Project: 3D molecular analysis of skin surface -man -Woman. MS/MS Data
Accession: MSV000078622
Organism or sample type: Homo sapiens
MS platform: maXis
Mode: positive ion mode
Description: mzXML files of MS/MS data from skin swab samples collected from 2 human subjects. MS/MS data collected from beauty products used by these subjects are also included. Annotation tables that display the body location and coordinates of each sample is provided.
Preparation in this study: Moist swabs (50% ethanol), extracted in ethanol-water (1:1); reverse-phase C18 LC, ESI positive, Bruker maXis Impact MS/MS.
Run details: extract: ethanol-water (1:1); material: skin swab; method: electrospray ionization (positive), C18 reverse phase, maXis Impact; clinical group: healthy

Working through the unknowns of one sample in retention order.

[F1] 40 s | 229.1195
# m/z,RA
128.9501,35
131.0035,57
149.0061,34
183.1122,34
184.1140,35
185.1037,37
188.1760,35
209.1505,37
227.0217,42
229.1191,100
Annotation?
Ion formula probably C10H17N2O4+. A better scan would help confirm this. Some main peaks are unassigned, so the spectrum may be mixed.

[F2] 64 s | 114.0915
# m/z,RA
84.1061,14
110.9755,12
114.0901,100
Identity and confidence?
Composition C6H12NO+; not identified further. A better scan would help confirm this.

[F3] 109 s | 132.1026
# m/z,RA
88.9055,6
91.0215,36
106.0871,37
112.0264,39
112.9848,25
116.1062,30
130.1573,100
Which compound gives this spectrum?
Ion formula probably C6H14NO2+. Some main peaks are unassigned, so the spectrum may be mixed.

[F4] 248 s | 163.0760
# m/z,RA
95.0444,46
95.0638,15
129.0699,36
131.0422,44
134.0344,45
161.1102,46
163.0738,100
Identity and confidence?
Ion formula probably C10H11O2+. A better scan would help confirm this.

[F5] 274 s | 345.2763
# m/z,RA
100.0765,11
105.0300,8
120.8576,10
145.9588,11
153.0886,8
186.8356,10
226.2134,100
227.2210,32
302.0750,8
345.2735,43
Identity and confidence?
Ion formula probably C18H37N2O4+.

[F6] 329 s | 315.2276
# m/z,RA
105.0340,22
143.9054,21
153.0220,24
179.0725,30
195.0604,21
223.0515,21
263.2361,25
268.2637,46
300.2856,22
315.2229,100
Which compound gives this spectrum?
Composition C14H32N2NaO4+; not identified further. Another ion of the same compound would help confirm this. Some main peaks are unassigned, so the spectrum may be mixed.

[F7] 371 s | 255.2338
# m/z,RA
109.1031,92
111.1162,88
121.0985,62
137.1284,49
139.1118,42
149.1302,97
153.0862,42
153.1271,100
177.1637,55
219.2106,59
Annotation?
C16H31O2+; most likely C16H30O2 as [M+H]+. No structure assigned. Some main peaks are unassigned, so the spectrum may be mixed.

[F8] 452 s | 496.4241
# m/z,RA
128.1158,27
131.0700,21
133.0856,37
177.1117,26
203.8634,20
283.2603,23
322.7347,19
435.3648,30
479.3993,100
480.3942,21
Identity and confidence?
Ion formula probably C26H58NO7+. A better scan would help confirm this.
